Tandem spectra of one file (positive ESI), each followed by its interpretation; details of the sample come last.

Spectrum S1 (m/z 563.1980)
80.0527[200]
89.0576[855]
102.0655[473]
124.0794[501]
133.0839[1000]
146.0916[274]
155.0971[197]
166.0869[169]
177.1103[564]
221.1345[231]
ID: Ranked ion formulas (unconfirmed): C24H26F3N8O5+ (score 0.50, explains 88%). Fragments with one fitting formula: 166.0869 C9H12NO2+, 102.0655 C3H8N3O+. Retention 4.4 min.

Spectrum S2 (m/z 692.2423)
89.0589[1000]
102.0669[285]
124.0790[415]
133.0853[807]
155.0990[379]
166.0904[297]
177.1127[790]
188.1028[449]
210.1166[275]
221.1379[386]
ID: Fragments with one fitting formula: 89.0589 C4H9O2+. Possible markers: 89.0589 (polyethylene glycol unit). Retention 4.4 min.

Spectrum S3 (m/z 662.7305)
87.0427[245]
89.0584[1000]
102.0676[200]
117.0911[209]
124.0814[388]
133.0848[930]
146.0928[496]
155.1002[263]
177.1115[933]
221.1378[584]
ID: Fragments with one fitting formula: 117.0911 C6H13O2+. Retention 4.4 min.

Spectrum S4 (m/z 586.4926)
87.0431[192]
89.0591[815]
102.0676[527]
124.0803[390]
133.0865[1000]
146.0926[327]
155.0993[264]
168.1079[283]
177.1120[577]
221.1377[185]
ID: Fragments with one fitting formula: 146.0926 C5H12N3O2+, 133.0865 C6H13O3+, 89.0591 C4H9O2+. Possible markers: 133.0865 (polyethylene glycol unit), 89.0591 (polyethylene glycol unit). Retention 4.4 min.

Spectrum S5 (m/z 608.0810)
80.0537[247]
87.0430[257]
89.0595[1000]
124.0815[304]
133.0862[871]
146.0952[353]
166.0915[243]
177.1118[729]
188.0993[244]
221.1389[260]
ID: Fragments with one fitting formula: 133.0862 C6H13O3+, 89.0595 C4H9O2+. Possible markers: 133.0862 (polyethylene glycol unit), 89.0595 (polyethylene glycol unit). Retention 4.4 min.

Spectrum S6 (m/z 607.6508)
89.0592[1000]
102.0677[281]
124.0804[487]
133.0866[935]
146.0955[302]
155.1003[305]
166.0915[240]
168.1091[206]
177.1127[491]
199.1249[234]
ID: Fragments with one fitting formula: 133.0866 C6H13O3+, 89.0592 C4H9O2+. Possible markers: 133.0866 (polyethylene glycol unit), 89.0592 (polyethylene glycol unit). Retention 4.4 min.

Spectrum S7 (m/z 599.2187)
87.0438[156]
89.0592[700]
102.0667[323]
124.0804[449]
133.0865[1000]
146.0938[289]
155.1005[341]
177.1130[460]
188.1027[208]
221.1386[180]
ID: Fragments with one fitting formula: 133.0865 C6H13O3+, 89.0592 C4H9O2+, 87.0438 C4H7O2+. Possible markers: 133.0865 (polyethylene glycol unit), 89.0592 (polyethylene glycol unit). Retention 4.4 min.

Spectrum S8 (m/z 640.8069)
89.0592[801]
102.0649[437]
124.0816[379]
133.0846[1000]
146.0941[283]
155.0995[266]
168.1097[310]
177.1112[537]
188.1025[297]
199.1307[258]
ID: Fragments with one fitting formula: 89.0592 C4H9O2+. Possible markers: 89.0592 (polyethylene glycol unit). Retention 4.5 min.

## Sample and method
Sample origin: Homo sapiens
Instrument: impact
Time: day 18
Method: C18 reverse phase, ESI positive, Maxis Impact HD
Clinical group: healthy
Extract: ethanol-water (9:1)
Material: feces
Study: Malawi Legume Study
